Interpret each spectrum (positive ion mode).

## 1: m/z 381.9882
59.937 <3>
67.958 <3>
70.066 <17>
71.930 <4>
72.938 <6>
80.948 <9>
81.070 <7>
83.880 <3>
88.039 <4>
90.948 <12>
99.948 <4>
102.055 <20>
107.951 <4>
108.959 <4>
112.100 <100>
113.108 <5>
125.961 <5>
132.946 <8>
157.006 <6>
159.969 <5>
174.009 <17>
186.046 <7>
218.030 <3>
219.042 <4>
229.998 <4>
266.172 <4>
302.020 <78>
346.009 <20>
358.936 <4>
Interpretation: Low-mass fragments fit 102.055 C4H8NO2+, 81.070 C6H9+, 70.066 C4H8N+. No confident formula. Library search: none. RT 2.2 min.

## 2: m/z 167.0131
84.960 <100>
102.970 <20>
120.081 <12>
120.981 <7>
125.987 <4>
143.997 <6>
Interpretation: Likely calcium adduct ion: CaC5H7N2O2+. Estimated probability 0.86. RT 2.3 min.

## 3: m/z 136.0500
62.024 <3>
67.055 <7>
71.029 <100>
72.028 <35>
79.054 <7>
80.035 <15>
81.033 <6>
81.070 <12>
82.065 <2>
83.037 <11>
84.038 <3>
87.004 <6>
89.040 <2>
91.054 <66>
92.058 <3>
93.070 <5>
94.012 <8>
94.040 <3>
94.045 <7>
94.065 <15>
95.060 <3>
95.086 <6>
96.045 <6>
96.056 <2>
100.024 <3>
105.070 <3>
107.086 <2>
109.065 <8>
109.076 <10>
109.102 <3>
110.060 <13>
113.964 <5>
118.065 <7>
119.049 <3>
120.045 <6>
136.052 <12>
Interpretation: Low-mass fragments fit 91.054 C7H7+, 81.070 C6H9+, 67.055 C5H7+. No confident formula. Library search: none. RT 2.3 min.

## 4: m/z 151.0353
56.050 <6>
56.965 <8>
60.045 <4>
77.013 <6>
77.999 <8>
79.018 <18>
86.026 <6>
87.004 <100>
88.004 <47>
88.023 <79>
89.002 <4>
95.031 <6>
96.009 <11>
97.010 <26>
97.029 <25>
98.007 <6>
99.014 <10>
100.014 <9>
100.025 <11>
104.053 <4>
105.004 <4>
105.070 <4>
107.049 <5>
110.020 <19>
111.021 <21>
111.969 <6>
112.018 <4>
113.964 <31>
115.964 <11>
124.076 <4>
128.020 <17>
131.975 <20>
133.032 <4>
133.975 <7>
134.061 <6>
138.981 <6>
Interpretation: Likely magnesium adduct ion: MgC5H7N2O2+. Estimated probability 0.64. RT 2.1 min.

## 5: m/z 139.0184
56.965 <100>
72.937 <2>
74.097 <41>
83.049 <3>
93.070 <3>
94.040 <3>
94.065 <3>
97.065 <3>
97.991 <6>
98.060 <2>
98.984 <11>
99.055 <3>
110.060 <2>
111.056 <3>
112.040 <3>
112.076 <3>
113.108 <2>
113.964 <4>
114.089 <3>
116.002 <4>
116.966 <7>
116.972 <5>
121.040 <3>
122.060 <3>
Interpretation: Reads as inorganic or metal-containing ion. This scan alone may not settle the call. Estimated probability 0.78. RT 2.2 min.

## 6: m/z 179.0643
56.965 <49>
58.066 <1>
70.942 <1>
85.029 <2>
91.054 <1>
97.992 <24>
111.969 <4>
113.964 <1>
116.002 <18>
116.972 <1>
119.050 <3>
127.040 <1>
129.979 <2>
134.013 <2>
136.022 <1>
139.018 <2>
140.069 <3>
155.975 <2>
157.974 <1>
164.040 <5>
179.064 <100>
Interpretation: Ion formula probably C9H11N2S+. This spectrum alone may not be enough to confirm it. RT 2.2 min.

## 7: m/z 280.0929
81.070 <3>
82.945 <5>
84.960 <3>
86.097 <24> [C5H12N+ (loss of C3H8NaO6P)]
90.977 <4>
104.107 <77> [C5H14NO+ (loss of C3H6NaO5P)]
105.111 <4>
120.081 <5> [C8H10N+ (loss of H10NaO6P)]
149.024 <6>
221.019 <100> [C5H11NaO6P+ (loss of C3H9N)]
222.022 <6>
234.962 <4>
280.092 <53> [precursor]
Interpretation: [M+Na]+ of C8H20NO6P; probably Glycero-3-phosphocholine, C[N+](C)(C)CCOP(=O)([O-])OCC(O)CO or a near isomer. Class: Glycerophospholipids. Estimated probability 0.78. RT 2.2 min.
Ranked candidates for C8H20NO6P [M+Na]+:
  Glycero-3-phosphocholine, C[N+](C)(C)CCOP(=O)([O-])OCC(O)CO: 37%
  beta-glycerylphosphocholine, C[N+](C)(C)CCOP(=O)([O-])OC(CO)CO: 5%
  not listed: 58%

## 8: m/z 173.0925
56.050 <8> [C3H6N+ (loss of C4H7NO3)]
58.066 <31> [C3H8N+ (loss of C4H5NO3)]
70.065 <5> [C4H8N+ (loss of C3H5NO3)]
71.086 <3>
72.081 <7> [C4H10N+ (loss of C3H3NO3)]
76.040 <5> [C2H6NO2+ (loss of C5H7NO)]
86.060 <10> [C4H8NO+ (loss of C3H5NO2)]
86.097 <26> [C5H12N+ (loss of C2HNO3)]
88.022 <5>
90.903 <4>
99.092 <8> [C5H11N2+ (loss of C2H2O3)]
101.108 <4>
102.055 <46> [C4H8NO2+ (loss of C3H5NO)]
109.101 <3>
114.055 <2>
116.071 <3>
118.065 <2>
122.020 <7>
127.087 <2>
130.033 <5>
130.050 <27> [C5H8NO3+ (loss of C2H5N)]
131.930 <4>
132.004 <3>
132.102 <7>
145.098 <100> [C6H13N2O2+ (loss of CO)]
146.101 <8>
147.113 <6>
149.941 <7>
150.014 <12>
173.093 <18> [precursor]
Interpretation: Ion formula probably C7H13N2O3+. Class: Carboxylic acids and derivatives. Estimated probability 0.71. RT 2.2 min.

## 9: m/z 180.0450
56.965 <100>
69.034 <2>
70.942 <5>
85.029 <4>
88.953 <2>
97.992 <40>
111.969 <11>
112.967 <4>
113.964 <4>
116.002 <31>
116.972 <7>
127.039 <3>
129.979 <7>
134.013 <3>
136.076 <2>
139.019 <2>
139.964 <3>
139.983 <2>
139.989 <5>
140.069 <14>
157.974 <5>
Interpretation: Likely calcium adduct ion: CaC6H10N3O+. Estimated probability 0.52. RT 2.1 min.

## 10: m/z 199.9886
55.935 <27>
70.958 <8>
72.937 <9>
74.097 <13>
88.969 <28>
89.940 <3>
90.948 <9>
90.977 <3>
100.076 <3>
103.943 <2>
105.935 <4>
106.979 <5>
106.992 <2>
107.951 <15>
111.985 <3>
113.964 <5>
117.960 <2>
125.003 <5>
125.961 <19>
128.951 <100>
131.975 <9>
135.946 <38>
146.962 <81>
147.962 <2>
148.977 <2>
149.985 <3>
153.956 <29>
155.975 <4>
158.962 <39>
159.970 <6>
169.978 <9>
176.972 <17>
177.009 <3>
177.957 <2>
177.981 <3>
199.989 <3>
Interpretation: Reads as inorganic or metal-containing ion. Estimated probability 0.80. RT 2.2 min.

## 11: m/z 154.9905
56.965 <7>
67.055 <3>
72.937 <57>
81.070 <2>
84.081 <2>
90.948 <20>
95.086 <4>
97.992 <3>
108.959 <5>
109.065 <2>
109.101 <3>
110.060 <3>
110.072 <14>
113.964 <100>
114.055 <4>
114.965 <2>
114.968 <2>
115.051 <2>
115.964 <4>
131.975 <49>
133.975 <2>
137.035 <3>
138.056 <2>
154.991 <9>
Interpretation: Reads as inorganic or metal-containing ion. This scan alone may not settle the call. Estimated probability 0.78. RT 2.3 min.

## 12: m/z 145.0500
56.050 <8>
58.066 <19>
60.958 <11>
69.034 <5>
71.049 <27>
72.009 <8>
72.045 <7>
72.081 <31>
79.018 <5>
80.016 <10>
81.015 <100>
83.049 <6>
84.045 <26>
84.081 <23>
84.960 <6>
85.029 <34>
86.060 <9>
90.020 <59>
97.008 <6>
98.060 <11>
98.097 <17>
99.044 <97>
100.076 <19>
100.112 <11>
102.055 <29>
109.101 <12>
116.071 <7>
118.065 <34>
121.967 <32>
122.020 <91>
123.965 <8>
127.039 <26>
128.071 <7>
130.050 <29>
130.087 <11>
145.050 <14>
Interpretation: Losses from the precursor: H2O to 127.039, CH2O2 to 99.044, C2H4O2 to 85.029, C2H2O3 to 71.049. Low-mass fragments fit 85.029 C4H5O2+, 84.045 C4H6NO+, 79.018 C5H3O+, 72.045 C3H6NO+. No confident formula. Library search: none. RT 2.2 min.

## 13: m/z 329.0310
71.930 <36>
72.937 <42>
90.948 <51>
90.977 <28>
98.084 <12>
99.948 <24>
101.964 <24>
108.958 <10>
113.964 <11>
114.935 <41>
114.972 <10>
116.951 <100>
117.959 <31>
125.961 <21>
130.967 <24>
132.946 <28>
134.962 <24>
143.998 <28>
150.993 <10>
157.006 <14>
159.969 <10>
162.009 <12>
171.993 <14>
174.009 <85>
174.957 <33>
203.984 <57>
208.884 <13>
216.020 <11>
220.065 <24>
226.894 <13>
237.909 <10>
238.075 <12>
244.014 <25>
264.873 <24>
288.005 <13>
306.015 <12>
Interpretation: Reads as inorganic or metal-containing ion. Estimated probability 0.80. RT 2.3 min.

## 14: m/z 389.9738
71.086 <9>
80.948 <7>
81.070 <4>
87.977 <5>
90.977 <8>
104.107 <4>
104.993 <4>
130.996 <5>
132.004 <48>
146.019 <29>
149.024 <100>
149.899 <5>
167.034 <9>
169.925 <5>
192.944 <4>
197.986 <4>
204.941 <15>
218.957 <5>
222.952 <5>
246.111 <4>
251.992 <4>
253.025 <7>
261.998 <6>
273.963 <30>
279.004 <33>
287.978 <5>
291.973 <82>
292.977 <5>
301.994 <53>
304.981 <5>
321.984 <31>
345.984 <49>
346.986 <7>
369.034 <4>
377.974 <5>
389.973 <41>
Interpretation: Losses from the precursor: CO2 to 345.984. Low-mass fragments fit 71.086 C5H11+. No confident formula. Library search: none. RT 2.3 min.

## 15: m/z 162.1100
58.066 <6> [C3H8N+ (loss of C4H8O3)]
60.081 <10> [C3H10N+ (loss of C4H6O3)]
69.034 <11> [C4H5O+ (loss of C3H11NO2)]
72.045 <22> [C3H6NO+ (loss of C4H10O2)]
72.081 <100> [C4H10N+ (loss of C3H6O3)]
73.029 <6> [C3H5O2+ (loss of C4H11NO)]
73.084 <6>
80.945 <7>
84.960 <59>
85.029 <17> [C4H5O2+ (loss of C3H11NO)]
86.060 <9> [C4H8NO+ (loss of C3H8O2)]
91.054 <6> [C7H7+ (loss of H9NO3)]
97.029 <10>
99.044 <9> [C5H7O2+ (loss of C2H9NO)]
100.025 <16>
102.092 <5> [C5H12NO+ (loss of C2H4O2)]
102.970 <13>
103.039 <15> [C4H7O3+ (loss of C3H9N)]
105.070 <6>
115.039 <3>
116.071 <27> [C5H10NO2+ (loss of C2H6O)]
116.967 <15>
117.055 <4> [C5H9O3+ (loss of C2H7N)]
118.035 <6>
118.065 <8>
119.086 <4>
120.981 <5>
121.065 <5>
127.039 <5>
134.061 <2>
138.986 <5>
139.983 <48>
140.030 <14>
143.997 <5>
144.066 <6>
162.113 <55> [precursor]
Interpretation: Ion formula probably C7H16NO3+. Estimated probability 0.85. RT 2.1 min.

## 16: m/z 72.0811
55.055 <63> [C4H7+ (loss of NH3)]
56.050 <2>
56.058 <3>
57.058 <21>
72.081 <100> [precursor]
Interpretation: C4H10N+; most likely C4H9N as [M+H]+. No structure assigned. Estimated probability 0.87. RT 2.2 min.

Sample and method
Species: Mus musculus
Acquired on: Q Exactive
Preparation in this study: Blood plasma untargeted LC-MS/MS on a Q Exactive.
Time: 10 weeks
Material: blood plasma
Study: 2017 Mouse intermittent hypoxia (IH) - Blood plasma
